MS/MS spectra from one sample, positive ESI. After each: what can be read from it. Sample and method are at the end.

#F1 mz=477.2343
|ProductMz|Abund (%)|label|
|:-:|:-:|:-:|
|102.056|5.8|C4H8NO2+|
|113.072|9.0|C5H9N2O+|
|150.057|14.1|C5H12NO2S+|
|151.063|20.5||
|151.123|5.6|C9H15N2+|
|157.098|31.5|C7H13N2O2+|
|168.067|8.6||
|176.084|6.4||
|183.146|13.1||
|186.092|6.4|C12H12NO+|
|197.128|6.6|C10H17N2O2+|
|214.055|17.7|C9H12NO3S+|
|229.155|100.0|C11H21N2O3+|
|230.161|11.8||
|237.120|16.0|C7H17N4O5+|
|243.142|5.6|C13H23O2S+|
|249.084|10.6||
|263.069|6.5|C9H15N2O5S+|
|281.074|6.8||
|338.163|5.5||
|369.205|8.8||
|378.122|17.4||
Call: Ion C20H37N4O7S+, likely [M+H]+ of C20H36N4O7S; structure open. This scan alone may not settle the call. Retention time: 2.1 min.

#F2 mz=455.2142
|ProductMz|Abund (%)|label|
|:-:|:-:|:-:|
|84.045|10.1|C4H6NO+|
|86.096|14.4|C5H12N+|
|110.082|7.6||
|153.133|10.9||
|167.084|10.1|C13H11+|
|181.094|11.9||
|182.054|9.5||
|185.178|9.7||
|210.022|7.4||
|213.094|11.5||
|215.139|100.0|C10H19N2O3+|
|216.140|15.4|C14H18NO+|
|225.137|8.6|C15H17N2+|
|229.158|13.0|C16H21O+|
|230.128|8.9|C13H16N3O+|
|241.085|10.7|C15H13O3+|
|245.114|38.3|C10H17N2O5+|
|263.139|11.3|C14H19N2O3+|
|292.133|12.3|C19H18NO2+|
|292.289|7.8||
|314.173|7.4||
|358.293|7.4||
Call: Ion C20H31N4O8+, likely [M+H]+ of C20H30N4O8; structure open. This scan alone may not settle the call. Retention time: 2.1 min.
Ranked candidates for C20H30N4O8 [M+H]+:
  CC(C)C(NC(=O)C1CCCN1C(=O)C(CCC(=O)O)NC(=O)C1CCC(=O)N1)C(=O)O (in silico) 13%
  other 87%

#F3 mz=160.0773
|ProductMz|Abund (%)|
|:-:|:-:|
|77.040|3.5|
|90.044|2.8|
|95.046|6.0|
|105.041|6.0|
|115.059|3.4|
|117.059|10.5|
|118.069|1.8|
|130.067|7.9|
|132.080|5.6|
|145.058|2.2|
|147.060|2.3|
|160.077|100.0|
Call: Ion formula probably C10H10NO+. Retention time: 2.1 min.

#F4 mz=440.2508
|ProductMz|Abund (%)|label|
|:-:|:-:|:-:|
|70.067|12.5||
|84.080|12.8|C5H10N+|
|116.073|19.3||
|169.136|36.7||
|183.151|31.8|C10H19N2O+|
|184.144|18.7|C9H18N3O+|
|211.146|40.0|C11H19N2O2+|
|212.108|31.8|C14H14NO+|
|213.120|15.1|C5H17N4O5+|
|217.129|16.4|C8H17N4O3+|
|227.105|14.1||
|229.155|100.0|C11H21N2O3+|
|243.138|22.0|C16H19O2+|
|244.156|13.1||
|245.131|14.4||
|255.112|24.6|C10H15N4O4+|
|278.156|14.1||
|286.165|11.5|C14H24NO5+|
|309.140|17.1||
|326.200|20.3||
|327.176|14.1||
|328.167|17.7|C18H22N3O3+|
Call: Ion C20H34N5O6+, likely [M+H]+ of C20H33N5O6; structure open. This scan alone may not settle the call. Retention time: 2.1 min.
Ranked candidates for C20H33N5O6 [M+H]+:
  CCC(C)C(N)C(=O)N1CCCC1C(=O)NC(CC(N)=O)C(=O)N1CCCC1C(=O)O (in silico) 5%
  CC(C)CC(N)C(=O)N1CCCC1C(=O)NC(CC(N)=O)C(=O)N1CCCC1C(=O)O (in silico) 5%
  other 90%

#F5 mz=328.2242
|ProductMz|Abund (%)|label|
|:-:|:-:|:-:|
|70.065|55.9|C4H8N+|
|86.097|23.4|C5H12N+|
|116.072|30.8|C5H10NO2+|
|120.073|8.7||
|125.075|11.8||
|137.072|8.3|C7H9N2O+|
|180.114|11.8|C9H14N3O+|
|181.099|39.7|C9H13N2O2+|
|183.149|100.0|C10H19N2O+|
|185.162|19.4||
|192.113|11.6||
|207.105|16.4||
|208.107|34.1||
|211.138|13.3||
|213.125|35.8||
|215.138|23.8|C10H19N2O3+|
|217.116|21.4|C9H17N2O4+|
|226.133|9.6|C14H16N3+|
|229.158|43.0||
|249.105|9.2||
|276.176|19.7||
|321.194|18.3||
Call: Ion formula probably C16H30N3O4+. Retention time: 2.2 min.
Ranked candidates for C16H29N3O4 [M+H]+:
  Ile-Pro-Val, CCC(C)C(N)C(=O)N1CCCC1C(=O)NC(C(=O)O)C(C)C 10%
  CCC(C)C(NC(=O)C1CCCN1C(=O)C(N)C(C)C)C(=O)O 8%
  Diprotin B, CC(C)CC(NC(=O)C1CCCN1C(=O)C(N)C(C)C)C(=O)O 4%
  Ile-Val-Pro, CCC(C)C(N)C(=O)NC(C(=O)N1CCCC1C(=O)O)C(C)C 4%
  other 74%

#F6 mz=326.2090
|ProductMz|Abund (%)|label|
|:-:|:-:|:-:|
|70.064|10.2|C4H8N+|
|86.097|21.9|C5H12N+|
|88.041|6.8||
|107.048|6.6||
|110.076|9.5||
|116.071|14.4|C5H10NO2+|
|120.081|10.5|C8H10N+|
|146.030|8.7||
|169.137|8.2||
|172.041|19.4|C10H6NO2+|
|176.126|11.5|C8H18NO3+|
|183.149|100.0|C10H19N2O+|
|184.162|10.5||
|185.162|10.5||
|197.137|9.4||
|208.109|11.0|C10H14N3O2+|
|213.126|26.4|C15H17O+|
|215.143|26.9|C15H19O+|
|229.156|80.2|C11H21N2O3+ (loss of C5H7NO)|
|276.171|15.2|C15H22N3O2+ (loss of CH6O2)|
|296.157|12.4|C14H22N3O4+ (loss of C2H6)|
|322.181|9.4||
Call: Ion formula probably C16H28N3O4+. Retention time: 2.2 min.
Ranked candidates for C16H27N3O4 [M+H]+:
  Ile-Pro-Pro, CCC(C)C(N)C(=O)N1CCCC1C(=O)N1CCCC1C(=O)O 19%
  Pro-Ile-Pro, CCC(C)C(NC(=O)C1CCCN1)C(=O)N1CCCC1C(=O)O 7%
  Pro-Leu-Pro, CC(C)CC(NC(=O)C1CCCN1)C(=O)N1CCCC1C(=O)O 6%
  other 68%

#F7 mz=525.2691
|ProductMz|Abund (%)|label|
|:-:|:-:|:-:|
|147.078|20.6|C5H11N2O3+|
|197.128|6.1|C10H17N2O2+|
|198.123|8.4|C9H16N3O2+|
|227.104|16.7||
|244.130|100.0|C10H18N3O4+|
|245.133|17.8||
|314.170|4.9||
Call: Ion C23H37N6O8+, likely [M+H]+ of C23H36N6O8; structure open. Class: Polypeptides. Retention time: 2.2 min.
Ranked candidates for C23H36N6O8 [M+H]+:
  CC(C)CC(NC(=O)CNC(=O)C1CCC(=O)N1)C(=O)N1CCCC1C(=O)NC(CCC(N)=O)C(=O)O (in silico) 6%
  CCC(C)C(NC(=O)CNC(=O)C1CCC(=O)N1)C(=O)N1CCCC1C(=O)NC(CCC(N)=O)C(=O)O (in silico) 4%
  other 90%

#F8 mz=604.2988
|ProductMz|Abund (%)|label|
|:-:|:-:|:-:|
|98.060|12.3|C5H8NO+|
|116.071|12.5|C5H10NO2+|
|136.075|60.0|C8H10NO+|
|137.080|12.5||
|169.134|48.1|C9H17N2O+|
|170.140|16.1||
|197.132|49.2|C15H17+|
|227.104|79.4|C10H15N2O4+|
|229.145|16.9||
|233.131|55.8||
|244.133|34.8|C15H18NO2+|
|245.122|11.5|C9H17N4O4+|
|261.123|63.9|C14H17N2O3+|
|326.174|100.0||
|342.185|11.7||
|360.192|28.5||
|441.233|13.5||
|442.243|11.9||
|461.236|19.2|C23H33N4O6+|
|489.237|51.6|C24H33N4O7+|
|490.243|17.9||
|604.296|17.5|C29H42N5O9+ (precursor)|
Call: Likely beta-casochemotide-1, CC(C)C(NC(=O)C1CCCN1C(=O)C(N)Cc1ccc(O)cc1)C(=O)NC(CCC(=O)O)C(=O)N1CCCC1C(=O)O or a close isomer (C29H41N5O9, [M+H]+). Class: Polypeptides. Retention time: 2.3 min.
Ranked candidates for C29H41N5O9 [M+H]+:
  beta-casochemotide-1, CC(C)C(NC(=O)C1CCCN1C(=O)C(N)Cc1ccc(O)cc1)C(=O)NC(CCC(=O)O)C(=O)N1CCCC1C(=O)O 71%
  other 29%

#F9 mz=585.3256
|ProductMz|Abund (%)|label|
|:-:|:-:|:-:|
|70.067|14.1||
|86.097|21.5|C5H12N+|
|115.083|15.8||
|183.149|15.1|C10H19N2O+|
|198.125|33.1|C9H16N3O2+|
|211.139|38.3|C6H19N4O4+|
|226.121|69.1||
|229.119|31.1||
|241.087|22.7||
|244.129|15.1|C10H18N3O4+|
|321.193|14.8||
|339.194|25.4|C17H27N2O5+|
|355.164|52.6|C15H23N4O6+|
|357.177|23.7||
|358.169|18.0||
|373.180|14.1||
|375.191|24.0||
|426.220|14.6||
|468.237|30.4|C22H34N3O8+|
|472.242|100.0||
|473.251|16.8||
|585.320|31.1|C26H45N6O9+ (precursor)|
Call: Ion formula probably C26H45N6O9+. This scan alone may not settle the call. Retention time: 2.3 min.

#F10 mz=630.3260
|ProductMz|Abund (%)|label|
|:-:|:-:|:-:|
|147.079|11.0|C10H11O+|
|148.072|7.7|C4H10N3O3+|
|155.082|10.0|C7H11N2O2+|
|185.085|4.9||
|215.096|5.8||
|217.122|5.2|C14H17O2+|
|222.128|4.9||
|227.105|10.4||
|229.153|6.5|C11H21N2O3+|
|230.119|8.1||
|240.142|7.7||
|244.129|100.0||
|245.128|14.7|C14H17N2O2+|
|284.128|11.9||
|369.190|8.1||
|387.192|12.3||
|391.198|11.4||
|392.207|4.8||
|411.248|6.0||
|415.231|6.2||
|456.274|5.8||
|484.253|6.9||
Call: Ion C30H44N7O8+, likely [M+H]+ of C30H43N7O8; structure open. Class: Polypeptides. This scan alone may not settle the call. Retention time: 2.3 min.
Ranked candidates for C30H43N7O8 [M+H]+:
  NCCCCC(NC(=O)C1CCC(=O)N1)C(=O)NC(Cc1ccccc1)C(=O)N1CCCC1C(=O)NC(CCC(N)=O)C(=O)O (in silico) 15%
  other 85%

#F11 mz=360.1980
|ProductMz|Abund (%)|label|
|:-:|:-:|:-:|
|70.069|18.2||
|84.082|8.3|C5H10N+|
|104.055|18.2||
|106.041|8.5|C5H4N3+|
|110.069|7.6||
|110.149|9.2||
|116.073|12.8||
|120.083|15.4|C5H14NS+|
|127.083|8.3||
|147.099|7.8||
|170.072|11.1|C10H8N3+|
|183.149|12.5|C10H19N2O+|
|192.114|7.8|C10H14N3O+|
|201.129|18.2||
|217.132|21.0|C13H17N2O+|
|229.156|100.0|C11H21N2O3+|
|230.154|11.8|C15H20NO+|
|235.122|7.8||
|247.123|7.6||
|262.151|9.5||
|263.139|15.6|C14H19N2O3+ (loss of C2H11NOS)|
|286.165|8.3||
Call: Ion formula probably C16H30N3O4S+. This scan alone may not settle the call. Retention time: 2.3 min.
Ranked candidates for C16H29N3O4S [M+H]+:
  Met-Pro-Ile, CCC(C)C(NC(=O)C1CCCN1C(=O)C(N)CCSC)C(=O)O 24%
  Met-Pro-Leu, CSCCC(N)C(=O)N1CCCC1C(=O)NC(CC(C)C)C(=O)O 6%
  CSCCC(N)C(=O)N1CCC(C(=O)NC(C(=O)O)C(C)C)CC1 3%
  other 67%

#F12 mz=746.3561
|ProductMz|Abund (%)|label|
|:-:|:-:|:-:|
|70.065|8.0|C4H8N+|
|101.105|7.2||
|147.114|10.8|C6H15N2O2+|
|167.082|19.5|C8H11N2O2+|
|195.077|15.3|C9H11N2O3+|
|217.134|56.3||
|218.137|17.5||
|226.157|25.6||
|244.167|100.0||
|245.156|9.3||
|259.077|36.9||
|292.132|17.1||
|328.126|7.7||
|356.131|16.8||
|357.130|10.7||
|391.227|13.3||
|475.203|13.6||
|488.283|21.0||
|682.357|57.7||
|683.354|16.5||
|684.358|7.2||
|746.352|50.7|C35H52N7O9S+ (precursor)|
Call: Ion C35H52N7O9S+, likely [M+H]+ of C35H51N7O9S; structure open. Class: Polypeptides. Retention time: 2.3 min.
Ranked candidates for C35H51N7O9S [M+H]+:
  CS(=O)CCC(NC(=O)C1CCC(=O)N1)C(=O)N1CCCC1C(=O)NC(Cc1ccccc1)C(=O)N1CCCC1C(=O)NC(CCCCN)C(=O)O (in silico) 19%
  other 81%

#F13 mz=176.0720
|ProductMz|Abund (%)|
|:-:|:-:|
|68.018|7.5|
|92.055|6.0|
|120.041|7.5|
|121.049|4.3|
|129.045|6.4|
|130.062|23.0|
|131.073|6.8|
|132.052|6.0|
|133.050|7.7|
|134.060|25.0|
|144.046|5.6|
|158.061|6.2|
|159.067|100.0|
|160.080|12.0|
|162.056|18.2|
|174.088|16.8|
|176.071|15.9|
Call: Reads as calcium adduct ion (CaC7H15NNa+). Retention time: 2.3 min.

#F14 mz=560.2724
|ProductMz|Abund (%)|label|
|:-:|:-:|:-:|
|141.103|15.9|C7H13N2O+|
|169.098|31.0|C8H13N2O2+|
|170.099|4.4||
|217.133|7.4|C13H17N2O+|
|245.115|100.0||
|246.116|11.6||
|263.135|5.3|C9H19N4O5+|
|316.168|4.1||
|392.180|8.2||
|560.274|5.1|C27H38N5O8+ (precursor)|
Call: Likely CC(N)C(=O)N1CCCC1C(=O)NC(Cc1ccccc1)C(=O)N1CCCC1C(=O)NC(CCC(=O)O)C(=O)O or a close isomer (C27H37N5O8, [M+H]+). Class: Polypeptides. Retention time: 2.4 min.
Ranked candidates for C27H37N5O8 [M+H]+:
  CC(N)C(=O)N1CCCC1C(=O)NC(Cc1ccccc1)C(=O)N1CCCC1C(=O)NC(CCC(=O)O)C(=O)O 77%
  other 23%

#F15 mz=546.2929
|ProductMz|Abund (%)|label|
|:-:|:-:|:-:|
|70.066|15.2|C4H8N+|
|116.069|7.4||
|136.077|7.1|C8H10NO+|
|143.120|9.0||
|171.115|13.0|C13H15+|
|183.131|4.1||
|211.138|6.7|C6H19N4O4+|
|226.118|4.8|C10H16N3O3+|
|233.128|100.0|C13H17N2O2+|
|234.129|18.2||
|261.127|74.3|C19H17O+|
|262.130|21.2||
|264.126|6.3||
|268.157|6.3||
|273.120|6.7|C10H17N4O5+|
|279.129|28.3|C9H19N4O6+|
|376.183|18.8||
|387.194|4.1||
|431.195|4.8||
|544.278|6.2||
Call: [M+H]+ of C27H39N5O7; a weak lead is CC(N)C(=O)NC(C(=O)N1CCCC1C(=O)NC(Cc1ccc(O)cc1)C(=O)N1CCCC1C(=O)O)C(C)C or something close to it. Class: Polypeptides. Retention time: 2.4 min.
Ranked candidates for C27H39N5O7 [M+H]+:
  CC(N)C(=O)NC(C(=O)N1CCCC1C(=O)NC(Cc1ccc(O)cc1)C(=O)N1CCCC1C(=O)O)C(C)C 60%
  other 40%

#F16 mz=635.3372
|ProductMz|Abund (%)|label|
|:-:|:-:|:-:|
|70.066|5.5|C4H8N+|
|126.055|8.4|C6H8NO2+|
|167.117|5.6|C9H15N2O+|
|195.129|8.2||
|196.056|6.8|C4H10N3O6+|
|217.117|44.5||
|229.156|9.9|C11H21N2O3+|
|244.133|22.3|C15H18NO2+|
|245.127|7.3||
|267.115|6.3||
|296.159|16.8||
|314.173|100.0||
|315.177|23.7||
|323.173|6.4||
|328.167|7.1||
|341.187|31.8||
|342.178|6.0||
|360.195|5.5||
|386.216|6.7||
|427.243|8.2||
|512.993|5.6||
|617.326|5.6|C30H45N6O8+ (loss of H2O)|
Call: Ion formula probably C30H47N6O9+. This scan alone may not settle the call. Retention time: 2.4 min.

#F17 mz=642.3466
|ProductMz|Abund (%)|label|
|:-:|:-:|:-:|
|86.098|8.7|C5H12N+|
|101.069|5.8||
|115.089|6.1||
|118.081|6.7||
|198.125|26.8|C9H16N3O2+|
|226.119|95.0|C10H16N3O3+|
|227.109|6.9||
|230.111|5.3||
|337.156|6.1||
|338.127|9.9||
|355.162|33.2||
|356.172|6.2||
|357.182|6.6||
|358.168|6.2||
|375.191|8.7||
|454.231|7.3||
|455.219|20.2||
|457.228|5.3||
|472.237|100.0||
|473.238|7.3||
|474.254|5.8||
|525.277|7.0||
Call: Ion C28H48N7O10+, likely [M+H]+ of C28H47N7O10; structure open. Retention time: 2.4 min.

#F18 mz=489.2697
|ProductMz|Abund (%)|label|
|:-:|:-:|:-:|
|70.067|22.1|C4H8N+|
|86.098|19.9|C5H12N+|
|98.062|8.0|C5H8NO+|
|116.071|15.5|C5H10NO2+|
|126.055|9.5|C6H8NO2+|
|136.077|41.0|C8H10NO+|
|163.149|6.9|C12H19+|
|183.151|74.3|C10H19N2O+|
|211.146|86.7||
|212.155|16.5||
|217.135|9.8|C13H17N2O+|
|233.129|100.0|C13H17N2O2+|
|234.136|17.4||
|245.126|42.1||
|246.133|14.9|C11H20NO5+|
|261.126|73.0||
|262.126|21.7||
|263.142|33.5|C19H19O+|
|279.134|52.4|C14H19N2O4+|
|374.204|15.1|C20H28N3O4+|
|376.187|25.1||
|377.188|7.9||
Call: [M+H]+ of C25H36N4O6; a weak lead is CC(C)CC(N)C(=O)N1CCCC1C(=O)NC(Cc1ccc(O)cc1)C(=O)N1CCCC1C(=O)O or something close to it. Class: Polypeptides. Retention time: 2.5 min.
Ranked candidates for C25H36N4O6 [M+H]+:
  CC(C)CC(N)C(=O)N1CCCC1C(=O)NC(Cc1ccc(O)cc1)C(=O)N1CCCC1C(=O)O 38%
  CCC(C)C(N)C(=O)N1CCCC1C(=O)NC(Cc1ccc(O)cc1)C(=O)N1CCCC1C(=O)O (in silico) 6%
  other 56%

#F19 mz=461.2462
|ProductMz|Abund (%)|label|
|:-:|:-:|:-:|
|70.067|15.1||
|101.067|6.6||
|120.083|4.1|C5H14NS+|
|153.143|8.0||
|157.098|55.1|C7H13N2O2+|
|166.062|4.2||
|169.133|29.4|C9H17N2O+|
|183.148|5.1|C10H19N2O+|
|195.113|12.2|C10H15N2O2+|
|197.131|14.6|C15H17+|
|201.113|7.0||
|205.102|16.4||
|229.157|80.8||
|230.187|4.2|C11H24N3O2+|
|263.141|100.0||
|264.143|25.1||
|360.195|53.1||
|361.193|9.5|C15H29N4O4S+|
|362.201|5.6||
|385.165|4.7||
Call: Ion C20H37N4O6S+, likely [M+H]+ of C20H36N4O6S; structure open. Class: Carboxylic acids and derivatives. This scan alone may not settle the call. Retention time: 2.5 min.
Ranked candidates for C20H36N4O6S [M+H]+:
  CCC(C)C(NC(=O)C1CCCN1C(=O)C(CCSC)NC(=O)C(N)C(C)O)C(=O)O (in silico) 10%
  CSCCC(NC(=O)C(N)C(C)O)C(=O)N1CCCC1C(=O)NC(CC(C)C)C(=O)O (in silico) 5%
  other 85%

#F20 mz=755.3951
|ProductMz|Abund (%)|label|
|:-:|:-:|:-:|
|86.097|6.7|C5H12N+|
|115.085|5.4||
|167.082|6.5|C8H11N2O2+|
|183.155|5.4||
|184.109|9.6|C8H14N3O2+|
|203.063|6.4||
|212.104|92.1|C9H14N3O3+|
|213.107|16.2||
|226.119|13.0|C10H16N3O3+|
|229.156|100.0|C11H21N2O3+|
|309.151|13.4||
|310.150|6.8||
|325.183|6.6||
|327.163|8.9||
|343.203|8.0||
|355.162|8.3||
|423.229|6.9||
|440.250|69.6||
|441.246|11.4||
|472.233|10.7||
|482.237|6.8||
|511.234|5.6||
Call: Ion C33H55N8O12+, likely [M+H]+ of C33H54N8O12; structure open. Retention time: 2.6 min.

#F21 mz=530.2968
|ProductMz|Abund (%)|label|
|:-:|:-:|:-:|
|120.087|8.7||
|126.057|7.3||
|127.092|10.4||
|147.068|5.4||
|155.079|29.8||
|170.072|5.5|C10H8N3+|
|172.131|5.5||
|183.148|4.6||
|188.089|4.4||
|217.131|11.5||
|227.141|4.4||
|229.157|100.0||
|230.153|6.5|C15H20NO+|
|245.133|16.5|C19H17+|
|252.135|6.6|C12H18N3O3+|
|284.113|10.0||
|286.172|11.8|C8H24N5O6+|
|346.069|4.4||
|371.196|7.2||
|382.193|6.0||
|383.231|10.0||
|393.217|4.6||
Call: [M+H]+ of C27H39N5O6; a weak lead is CCC(C)C(NC(=O)C1CCCN1C(=O)CNC(=O)C1CCCN1C(=O)C(N)Cc1ccccc1)C(=O)O or something close to it. This scan alone may not settle the call. Retention time: 2.6 min.
Ranked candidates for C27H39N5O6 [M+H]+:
  CCC(C)C(NC(=O)C1CCCN1C(=O)CNC(=O)C1CCCN1C(=O)C(N)Cc1ccccc1)C(=O)O 26%
  CC(C)CC(NC(=O)C1CCCN1C(=O)CNC(=O)C1CCCN1C(=O)C(N)Cc1ccccc1)C(=O)O (in silico) 6%
  CCC(C)C(NC(=O)C1CCCN1C(=O)C(Cc1ccccc1)NC(=O)C1CCCN1C(=O)CN)C(=O)O 3%
  other 65%

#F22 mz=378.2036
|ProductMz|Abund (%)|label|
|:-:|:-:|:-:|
|70.067|30.2||
|86.099|46.5||
|120.083|14.5||
|139.090|16.0||
|157.062|36.0|C6H9N2O3+|
|161.068|16.0||
|167.080|58.5|C8H11N2O2+|
|168.079|15.5||
|175.073|59.5|C6H11N2O4+|
|183.146|18.8||
|184.109|58.3|C8H14N3O2+|
|195.077|23.8|C9H11N2O3+|
|212.104|100.0|C9H14N3O3+|
|213.102|18.0|C13H13N2O+|
|229.153|63.0|C11H21N2O3+|
|230.162|14.2||
|263.141|15.0||
|264.135|20.0|C13H18N3O3+|
|267.127|18.0||
|300.120|18.5|C17H18NO4+ (loss of C2H10N2O)|
|301.128|12.0||
|309.143|45.8|C15H21N2O5+ (loss of C4H7N)|
Call: Ion formula probably C19H28N3O5+. This scan alone may not settle the call. Retention time: 2.6 min.

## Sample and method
Organism: Pseudomonas aeruginosa
MS platform: microTOF LC
Strain: PA14
Genotype: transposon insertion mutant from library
Extract: ethyl acetate/methanol
Project: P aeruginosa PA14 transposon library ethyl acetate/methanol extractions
Keywords: proteomics
MassIVE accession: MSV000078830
